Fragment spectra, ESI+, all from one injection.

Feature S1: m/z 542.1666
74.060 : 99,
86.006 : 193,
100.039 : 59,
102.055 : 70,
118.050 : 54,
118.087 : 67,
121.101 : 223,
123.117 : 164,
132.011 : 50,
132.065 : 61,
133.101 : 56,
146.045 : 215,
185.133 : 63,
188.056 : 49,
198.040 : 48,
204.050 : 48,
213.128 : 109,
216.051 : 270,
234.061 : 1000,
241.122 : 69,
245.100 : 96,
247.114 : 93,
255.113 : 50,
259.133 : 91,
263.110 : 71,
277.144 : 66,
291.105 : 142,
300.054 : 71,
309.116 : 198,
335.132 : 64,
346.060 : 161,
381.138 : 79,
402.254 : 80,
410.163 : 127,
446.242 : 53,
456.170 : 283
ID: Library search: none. No confident formula. Low-mass fragments fit 146.045 C5H8NO4+, 133.101 C10H13+, 132.065 C5H10NO3+, 123.117 C9H15+, 121.101 C9H13+, 118.087 C5H12NO2+, 118.050 C4H8NO3+, 102.055 C4H8NO2+, 100.039 C4H6NO2+, 74.060 C3H8NO+. tR 425 s.

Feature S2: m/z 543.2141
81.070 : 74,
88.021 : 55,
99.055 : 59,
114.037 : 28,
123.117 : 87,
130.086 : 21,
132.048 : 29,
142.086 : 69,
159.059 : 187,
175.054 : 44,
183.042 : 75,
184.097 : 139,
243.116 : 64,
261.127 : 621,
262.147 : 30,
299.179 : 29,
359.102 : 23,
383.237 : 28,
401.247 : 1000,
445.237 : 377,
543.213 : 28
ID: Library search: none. Formula candidates: C21H40N2O10PS+, score 0.59. Assuming C21H40N2O10PS+: assigned ions: 445.237 C21H37N2O6S+, 401.247 C20H37N2O4S+, 184.097 C9H14NO3+, 183.042 C5H12O5P+, 159.059 C6H11N2OS+, 142.086 C7H12NO2+, 123.117 C9H15+, 99.055 C4H7N2O+, 88.021 C3H6NS+, 81.070 C6H9+. Neutral losses: H3PO4 to 445.237. tR 429 s.

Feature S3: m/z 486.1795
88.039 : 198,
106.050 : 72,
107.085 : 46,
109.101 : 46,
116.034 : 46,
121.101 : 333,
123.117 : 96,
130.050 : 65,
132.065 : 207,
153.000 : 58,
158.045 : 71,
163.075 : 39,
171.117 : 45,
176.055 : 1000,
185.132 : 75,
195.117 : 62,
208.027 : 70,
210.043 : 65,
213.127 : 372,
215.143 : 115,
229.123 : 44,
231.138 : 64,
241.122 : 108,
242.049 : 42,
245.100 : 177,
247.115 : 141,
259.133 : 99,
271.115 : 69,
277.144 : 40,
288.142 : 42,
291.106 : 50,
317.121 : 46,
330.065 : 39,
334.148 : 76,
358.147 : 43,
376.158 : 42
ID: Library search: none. Formula candidates: C22H32NO9S+, score 0.82. Assuming C22H32NO9S+: fragments: 376.158 C20H26NO4S+, 358.147 C20H24NO3S+, 334.148 C18H24NO3S+, 317.121 C18H21O3S+, 288.142 C17H22NOS+, 271.115 C17H19OS+, 259.133 C16H19O3+, 247.115 C15H19OS+, 245.100 C15H17OS+, 242.049 C10H12NO4S+, 241.122 C16H17O2+, 231.138 C15H19O2+, 229.123 C15H17O2+, 215.143 C15H19O+, 213.127 C15H17O+, 210.043 C6H12NO5S+, 208.027 C6H10NO5S+, 195.117 C15H15+, 185.132 C14H17+, 176.055 C6H10NO5+, 171.117 C13H15+, 158.045 C6H8NO4+, 153.000 C7H5O2S+, 123.117 C9H15+, 121.101 C9H13+, 109.101 C8H13+, 107.085 C8H11+. tR 429 s.

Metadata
Source: Amycolatopsis japonicum
MS platform: Orbitrap ID-X
Preparation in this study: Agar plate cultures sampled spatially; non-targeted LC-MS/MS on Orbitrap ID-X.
Genotype: EDDS gene deletion mutant
Setting: agar plate
Title: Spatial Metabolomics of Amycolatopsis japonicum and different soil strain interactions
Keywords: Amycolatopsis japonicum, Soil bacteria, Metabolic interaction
